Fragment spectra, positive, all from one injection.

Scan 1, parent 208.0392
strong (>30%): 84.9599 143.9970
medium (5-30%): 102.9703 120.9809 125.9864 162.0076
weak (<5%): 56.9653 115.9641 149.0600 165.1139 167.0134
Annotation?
Likely calcium adduct ion: CaC7H10N3O2+. It comes off at 6.0 min.

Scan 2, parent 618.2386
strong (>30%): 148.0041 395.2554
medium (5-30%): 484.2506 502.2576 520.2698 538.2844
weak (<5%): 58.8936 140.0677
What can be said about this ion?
[M+Na]+ of C26H45NO10S2; a weak lead is 3-Sulfocholyltaurine, CC(CCC(=O)NCCS(=O)(=O)O)C1CCC2C3C(O)CC4CC(OS(=O)(=O)O)CCC4(C)C3CC(O)C12C or something close to it. It comes off at 6.0 min.
Fragment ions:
  m/z 538.2844 C26H45NNaO7S+ (SO3 lost)
  m/z 520.2698 C26H43NNaO6S+ (H2O4S lost)
  m/z 140.0677 C5H11NNaO2+
Structure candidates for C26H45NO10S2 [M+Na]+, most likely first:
  3-Sulfocholyltaurine, CC(CCC(=O)NCCS(=O)(=O)O)C1CCC2C3C(O)CC4CC(OS(=O)(=O)O)CCC4(C)C3CC(O)C12C, p=14%
  CC(CCC(=O)NCCS(=O)(=O)O)C1CCC2C3C(OS(=O)(=O)O)CC4CC(O)CCC4(C)C3CC(O)C12C, p=9%
  CC(CCC(=O)NCCS(=O)(=O)O)C1CCC2C3C(OS(=O)(=O)O)C(O)C4CC(O)CCC4(C)C3CCC12C, p=7%
  not listed, p=70%

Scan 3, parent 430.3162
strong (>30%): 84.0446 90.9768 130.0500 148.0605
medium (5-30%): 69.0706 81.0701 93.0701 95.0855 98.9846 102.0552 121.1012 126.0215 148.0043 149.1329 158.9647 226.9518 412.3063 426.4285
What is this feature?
[M+H]+ of C23H43NO6; a weak lead is 2-(12-hydroxyoctadecanoylamino)pentanedioic acid, CCCCCCC(O)CCCCCCCCCCC(=O)NC(CCC(=O)O)C(=O)O or something close to it. It comes off at 6.0 min.
Fragment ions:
  m/z 412.3063 C23H42NO5+ (H2O lost)
  m/z 149.1329 C11H17+
  m/z 148.0605 C5H10NO4+
  m/z 130.0500 C5H8NO3+
  m/z 121.1012 C9H13+
  m/z 102.0552 C4H8NO2+
  m/z 95.0855 C7H11+
  m/z 93.0701 C7H9+
  m/z 84.0446 C4H6NO+
  m/z 81.0701 C6H9+
  m/z 69.0706 C5H9+
Structure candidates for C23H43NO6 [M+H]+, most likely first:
  2-(12-hydroxyoctadecanoylamino)pentanedioic acid, CCCCCCC(O)CCCCCCCCCCC(=O)NC(CCC(=O)O)C(=O)O, p=33%
  3-hydroxyoctadecanoyl glutamic acid, CCCCCCCCCCCCCCCC(O)CC(=O)NC(CCC(=O)O)C(=O)O (in silico), p=6%
  not listed, p=61%

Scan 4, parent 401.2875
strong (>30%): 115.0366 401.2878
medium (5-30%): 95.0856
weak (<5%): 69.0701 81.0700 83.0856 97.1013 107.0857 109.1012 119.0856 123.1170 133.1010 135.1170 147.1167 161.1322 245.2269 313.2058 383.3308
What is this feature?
Ion C20H42NaO6+, likely [M+Na]+ of C20H42O6; structure open. A better scan would help confirm this. It comes off at 6.0 min.
Fragment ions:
  m/z 401.2878 C20H42NaO6+ precursor
  m/z 245.2269 C18H29+
  m/z 161.1322 C12H17+
  m/z 147.1167 C11H15+
  m/z 135.1170 C10H15+
  m/z 133.1010 C10H13+
  m/z 123.1170 C9H15+
  m/z 119.0856 C9H11+
  m/z 115.0366 C3H8NaO3+
  m/z 109.1012 C8H13+
  m/z 107.0857 C8H11+
  m/z 97.1013 C7H13+
  m/z 95.0856 C7H11+
  m/z 83.0856 C6H11+
  m/z 81.0700 C6H9+
  m/z 69.0701 C5H9+

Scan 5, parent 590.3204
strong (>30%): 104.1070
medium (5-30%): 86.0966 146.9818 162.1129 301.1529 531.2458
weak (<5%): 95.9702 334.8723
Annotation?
A weak lead: LPC 22:6, C30H50NO7P, [M+Na]+. It comes off at 6.0 min.
Fragment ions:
  m/z 531.2458 C27H41NaO7P+ (C3H9N lost)
  m/z 301.1529 C13H27NaO4P+
  m/z 162.1129 C7H16NO3+
  m/z 146.9818 C2H5NaO4P+
  m/z 104.1070 C5H14NO+
  m/z 86.0966 C5H12N+

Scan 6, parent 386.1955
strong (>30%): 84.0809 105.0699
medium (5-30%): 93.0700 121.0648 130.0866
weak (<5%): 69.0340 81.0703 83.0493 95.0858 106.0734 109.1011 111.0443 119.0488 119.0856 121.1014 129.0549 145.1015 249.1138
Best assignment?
Tentative composition C22H28NO5+. It comes off at 6.1 min.
Fragment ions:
  m/z 145.1015 C11H13+
  m/z 129.0549 C6H9O3+
  m/z 121.0648 C8H9O+
  m/z 119.0488 C8H7O+
  m/z 105.0699 C8H9+
  m/z 93.0700 C7H9+
  m/z 83.0493 C5H7O+

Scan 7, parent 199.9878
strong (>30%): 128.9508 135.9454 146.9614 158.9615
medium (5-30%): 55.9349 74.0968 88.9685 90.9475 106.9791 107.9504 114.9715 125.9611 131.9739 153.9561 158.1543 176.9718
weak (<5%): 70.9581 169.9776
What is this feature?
Likely inorganic or metal-containing ion. It comes off at 6.1 min.

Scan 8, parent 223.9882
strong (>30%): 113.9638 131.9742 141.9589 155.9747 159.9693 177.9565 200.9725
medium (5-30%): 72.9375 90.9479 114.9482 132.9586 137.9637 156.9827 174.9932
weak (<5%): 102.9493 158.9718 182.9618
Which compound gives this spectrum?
Likely inorganic or metal-containing ion. It comes off at 6.1 min.

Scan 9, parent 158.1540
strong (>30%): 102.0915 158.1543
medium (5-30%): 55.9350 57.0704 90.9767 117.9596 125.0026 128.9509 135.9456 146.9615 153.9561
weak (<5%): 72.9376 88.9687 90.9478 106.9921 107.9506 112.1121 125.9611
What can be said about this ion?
Ion C9H20NO+, likely [M+H]+ of C9H19NO; structure open. It comes off at 6.1 min.

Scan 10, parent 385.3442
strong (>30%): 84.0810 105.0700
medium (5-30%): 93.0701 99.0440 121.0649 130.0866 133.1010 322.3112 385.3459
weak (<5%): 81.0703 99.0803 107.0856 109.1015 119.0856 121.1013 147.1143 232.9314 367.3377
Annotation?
[M+H]+ of C22H44N2O3; a weak lead is Lys-C16:0, CCCCCCCCCCCCCCCC(=O)NC(CCCCN)C(=O)O or something close to it. A better scan would help confirm this. It comes off at 6.1 min.
Fragment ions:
  m/z 385.3459 C22H45N2O3+ precursor
  m/z 322.3112 C21H40NO+ (CH5NO2 lost)
  m/z 133.1010 C10H13+
  m/z 130.0866 C6H12NO2+
  m/z 121.0649 C8H9O+
  m/z 119.0856 C9H11+
  m/z 109.1015 C8H13+
  m/z 105.0700 C8H9+
  m/z 99.0440 C5H7O2+
  m/z 93.0701 C7H9+
  m/z 84.0810 C5H10N+
Structure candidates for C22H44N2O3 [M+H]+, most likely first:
  Lys-C16:0, CCCCCCCCCCCCCCCC(=O)NC(CCCCN)C(=O)O, p=55%
  2-amino-6-(hexadecanoylamino)hexanoic acid, CCCCCCCCCCCCCCCC(=O)NCCCCC(N)C(=O)O, p=3%
  not listed, p=42%

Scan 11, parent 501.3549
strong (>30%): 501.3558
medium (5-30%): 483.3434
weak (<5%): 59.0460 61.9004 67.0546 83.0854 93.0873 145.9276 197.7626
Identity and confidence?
Tentative composition C29H50NaO5+. A better scan would help confirm this. It comes off at 6.1 min.
Fragment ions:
  m/z 501.3558 C29H50NaO5+ precursor
  m/z 483.3434 C29H48NaO4+ (H2O lost)
  m/z 83.0854 C6H11+
  m/z 67.0546 C5H7+

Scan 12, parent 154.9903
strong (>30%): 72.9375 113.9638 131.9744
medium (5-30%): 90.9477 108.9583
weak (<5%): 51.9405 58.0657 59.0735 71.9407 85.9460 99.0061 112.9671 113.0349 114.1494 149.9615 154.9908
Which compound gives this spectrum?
Likely inorganic or metal-containing ion. It comes off at 6.2 min.

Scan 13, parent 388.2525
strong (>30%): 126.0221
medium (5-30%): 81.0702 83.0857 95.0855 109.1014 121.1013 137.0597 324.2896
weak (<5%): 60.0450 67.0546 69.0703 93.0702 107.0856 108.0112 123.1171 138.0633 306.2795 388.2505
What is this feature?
Probably FA 18:2 amide of taurine, C20H37NO4S, as [M+H]+. A better scan would help confirm this. It comes off at 6.2 min.
Fragment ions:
  m/z 388.2505 C20H38NO4S+ precursor
  m/z 324.2896 C20H38NO2+ (O2S lost)
  m/z 137.0597 C8H9O2+
  m/z 126.0221 C2H8NO3S+
  m/z 121.1013 C9H13+
  m/z 109.1014 C8H13+
  m/z 95.0855 C7H11+
  m/z 83.0857 C6H11+
  m/z 81.0702 C6H9+

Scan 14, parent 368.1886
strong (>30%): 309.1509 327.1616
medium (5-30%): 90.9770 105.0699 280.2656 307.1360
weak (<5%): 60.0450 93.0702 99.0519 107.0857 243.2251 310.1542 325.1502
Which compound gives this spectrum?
Ranked ion formulas (unconfirmed): C19H30NO4S+ (70% of fragment height). If right, neutral C19H29NO4S, [M+H]+. If C19H30NO4S+: fragment formulas: 327.1616 C17H27O4S+, 309.1509 C17H25O3S+, 307.1360 C17H23O3S+, 107.0857 C8H11+, 105.0699 C8H9+, 60.0450 C2H6NO+. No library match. It comes off at 6.2 min.

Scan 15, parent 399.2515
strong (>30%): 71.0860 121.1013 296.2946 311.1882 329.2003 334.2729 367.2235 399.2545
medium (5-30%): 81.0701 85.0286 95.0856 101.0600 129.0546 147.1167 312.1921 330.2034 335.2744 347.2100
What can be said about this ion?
Tentative composition C25H35O4+. A better scan would help confirm this. It comes off at 6.2 min.

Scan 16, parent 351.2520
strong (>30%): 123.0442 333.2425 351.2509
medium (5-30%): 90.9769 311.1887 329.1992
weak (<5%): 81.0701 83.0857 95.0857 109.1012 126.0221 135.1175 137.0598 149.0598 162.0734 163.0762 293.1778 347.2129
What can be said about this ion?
Tentative composition C19H36NaO4+. Another ion of the same compound would help confirm this. It comes off at 6.2 min.
Fragment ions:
  m/z 351.2509 C19H36NaO4+ precursor
  m/z 123.0442 C7H7O2+
  m/z 109.1012 C8H13+

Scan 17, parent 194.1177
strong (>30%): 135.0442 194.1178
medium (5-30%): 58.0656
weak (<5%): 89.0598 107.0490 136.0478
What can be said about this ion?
[M]+ of C11H16NO2; best candidate, uncertain: (4-carboxyphenyl)methyl-trimethylazanium, C[N+](C)(C)Cc1ccc(C(=O)O)cc1. It comes off at 6.3 min.
Fragment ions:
  m/z 194.1178 C11H16NO2+ precursor
  m/z 135.0442 C8H7O2+ (C3H9N lost)
  m/z 107.0490 C7H7O+ (C4H9NO lost)
  m/z 58.0656 C3H8N+
Structure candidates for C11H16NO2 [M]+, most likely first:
  (4-carboxyphenyl)methyl-trimethylazanium, C[N+](C)(C)Cc1ccc(C(=O)O)cc1, p=58%
  (3-carboxyphenyl)methyl-trimethylazanium, C[N+](C)(C)Cc1cccc(C(=O)O)c1, p=6%
  not listed, p=36%

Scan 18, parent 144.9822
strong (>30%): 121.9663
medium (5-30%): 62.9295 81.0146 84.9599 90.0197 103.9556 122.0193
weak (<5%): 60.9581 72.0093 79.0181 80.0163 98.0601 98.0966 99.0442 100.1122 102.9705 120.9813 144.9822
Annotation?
Likely inorganic or metal-containing ion. It comes off at 6.3 min.

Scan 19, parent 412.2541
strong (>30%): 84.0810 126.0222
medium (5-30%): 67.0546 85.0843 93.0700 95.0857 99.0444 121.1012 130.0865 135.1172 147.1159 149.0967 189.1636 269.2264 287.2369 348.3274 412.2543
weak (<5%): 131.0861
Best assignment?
Fragments with one fitting formula: 149.0967 C10H13O+, 135.1172 C10H15+, 130.0865 C6H12NO2+, 121.1012 C9H13+, 99.0444 C5H7O2+, 95.0857 C7H11+, 93.0700 C7H9+, 84.0810 C5H10N+, 67.0546 C5H7+. Formula: undetermined. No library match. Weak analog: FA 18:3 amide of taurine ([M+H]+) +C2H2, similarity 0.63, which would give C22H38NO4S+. It comes off at 6.3 min.

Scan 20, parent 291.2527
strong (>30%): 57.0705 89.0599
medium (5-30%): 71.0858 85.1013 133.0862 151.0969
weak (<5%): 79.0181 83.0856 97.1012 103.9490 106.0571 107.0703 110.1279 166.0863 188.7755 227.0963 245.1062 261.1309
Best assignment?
Likely 2-[2-(2-decoxyethoxy)ethoxy]ethanol, CCCCCCCCCCOCCOCCOCCO or a close isomer (C16H34O4, [M+H]+). Class: Organooxygen compounds. It comes off at 6.3 min.
Fragment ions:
  m/z 151.0969 C6H15O4+
  m/z 85.1013 C6H13+
  m/z 71.0858 C5H11+
  m/z 57.0705 C4H9+
Structure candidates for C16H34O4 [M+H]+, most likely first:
  2-[2-(2-decoxyethoxy)ethoxy]ethanol, CCCCCCCCCCOCCOCCOCCO, p=72%
  not listed, p=28%

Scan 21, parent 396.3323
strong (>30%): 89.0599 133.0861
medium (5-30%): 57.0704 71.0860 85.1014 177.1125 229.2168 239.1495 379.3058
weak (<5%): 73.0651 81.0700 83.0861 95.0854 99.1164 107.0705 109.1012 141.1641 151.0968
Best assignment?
[M+NH4]+ of C20H42O6; a weak lead is 2-[2-[2-[2-(2-decoxyethoxy)ethoxy]ethoxy]ethoxy]ethanol, CCCCCCCCCCOCCOCCOCCOCCOCCO or something close to it. Class: Organooxygen compounds. It comes off at 6.3 min.
Fragment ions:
  m/z 379.3058 C20H43O6+ (NH3 lost)
  m/z 239.1495 C10H23O6+
  m/z 177.1125 C8H17O4+
  m/z 133.0861 C6H13O3+
  m/z 89.0599 C4H9O2+
  m/z 85.1014 C6H13+
  m/z 73.0651 C4H9O+
  m/z 71.0860 C5H11+
  m/z 57.0704 C4H9+
Structure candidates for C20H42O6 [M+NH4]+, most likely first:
  2-[2-[2-[2-(2-decoxyethoxy)ethoxy]ethoxy]ethoxy]ethanol, CCCCCCCCCCOCCOCCOCCOCCOCCO, p=53%
  CCCCC(C)CCCCOCCOCCOCCOCCOCCO, p=6%
  CCCCCCC(C)CCOCCOCCOCCOCCOCCO, p=5%
  CC(C)CCCCCCCOCCOCCOCCOCCOCCO, p=4%
  CCCCCC(C)CCCOCCOCCOCCOCCOCCO, p=4%
  not listed, p=28%

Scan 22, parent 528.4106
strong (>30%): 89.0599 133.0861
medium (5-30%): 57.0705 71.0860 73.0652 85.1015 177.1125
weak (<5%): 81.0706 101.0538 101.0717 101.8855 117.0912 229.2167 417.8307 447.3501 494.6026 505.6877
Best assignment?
Likely CCCCCCCCCCOCCOCCOCCOCCOCCOCCOCCOCCO or a close isomer (C26H54O9, [M+NH4]+). Class: Organooxygen compounds. It comes off at 6.3 min.
Fragment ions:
  m/z 229.2167 C14H29O2+
  m/z 177.1125 C8H17O4+
  m/z 133.0861 C6H13O3+
  m/z 89.0599 C4H9O2+
  m/z 85.1015 C6H13+
  m/z 73.0652 C4H9O+
  m/z 71.0860 C5H11+
  m/z 57.0705 C4H9+
Structure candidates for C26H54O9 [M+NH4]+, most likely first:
  CCCCCCCCCCOCCOCCOCCOCCOCCOCCOCCOCCO, p=70%
  not listed, p=30%

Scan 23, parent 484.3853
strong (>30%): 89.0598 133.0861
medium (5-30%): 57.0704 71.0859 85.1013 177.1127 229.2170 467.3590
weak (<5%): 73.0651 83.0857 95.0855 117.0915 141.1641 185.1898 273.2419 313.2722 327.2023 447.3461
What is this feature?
[M+NH4]+ of C24H50O8; a weak lead is CCCCCCCCCCOCCOCCOCCOCCOCCOCCOCCO or something close to it. Class: Organooxygen compounds. It comes off at 6.3 min.
Fragment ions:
  m/z 467.3590 C24H51O8+ (NH3 lost)
  m/z 229.2170 C14H29O2+
  m/z 177.1127 C8H17O4+
  m/z 133.0861 C6H13O3+
  m/z 89.0598 C4H9O2+
  m/z 85.1013 C6H13+
  m/z 71.0859 C5H11+
  m/z 57.0704 C4H9+
Structure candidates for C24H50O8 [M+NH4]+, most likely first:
  CCCCCCCCCCOCCOCCOCCOCCOCCOCCOCCO, p=67%
  not listed, p=33%

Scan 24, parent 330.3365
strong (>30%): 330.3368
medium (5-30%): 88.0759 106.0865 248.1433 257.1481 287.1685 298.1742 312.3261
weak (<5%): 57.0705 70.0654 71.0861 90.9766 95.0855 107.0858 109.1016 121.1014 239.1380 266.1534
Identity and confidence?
Tentative composition C20H44NO2+. It comes off at 6.3 min.

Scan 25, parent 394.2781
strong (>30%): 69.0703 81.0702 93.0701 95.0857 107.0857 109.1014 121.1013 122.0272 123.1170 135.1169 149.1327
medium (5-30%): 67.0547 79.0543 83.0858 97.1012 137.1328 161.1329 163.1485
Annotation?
[M+H]+ of C23H39NO2S; best candidate, uncertain: S-geranylgeranyl-cysteine, CC(C)=CCCC(C)=CCCC(C)=CCCC(C)=CCSCC(N)C(=O)O. Class: Prenol lipids. It comes off at 6.3 min.
Fragment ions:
  m/z 163.1485 C12H19+
  m/z 161.1329 C12H17+
  m/z 149.1327 C11H17+
  m/z 137.1328 C10H17+
  m/z 135.1169 C10H15+
  m/z 123.1170 C9H15+
  m/z 122.0272 C3H8NO2S+
  m/z 121.1013 C9H13+
  m/z 109.1014 C8H13+
  m/z 107.0857 C8H11+
  m/z 97.1012 C7H13+
  m/z 95.0857 C7H11+
  m/z 93.0701 C7H9+
  m/z 83.0858 C6H11+
  m/z 81.0702 C6H9+
  m/z 79.0543 C6H7+
  m/z 69.0703 C5H9+
  m/z 67.0547 C5H7+
Structure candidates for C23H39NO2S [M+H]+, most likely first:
  S-geranylgeranyl-cysteine, CC(C)=CCCC(C)=CCCC(C)=CCCC(C)=CCSCC(N)C(=O)O, p=59%
  CC(C)=CCCC(C)=CCC(C=C(C)CCC=C(C)C)SCC(N)C(=O)O, p=6%
  CC(C)=CCCC(C)=CCCC(C)=CCCC(C)=CCNC(CS)C(=O)O, p=5%
  CC(C)=CCCC(C)=CCCC(C)=CCCC(C)=CCOC(=O)C(N)CS, p=3%
  not listed, p=27%
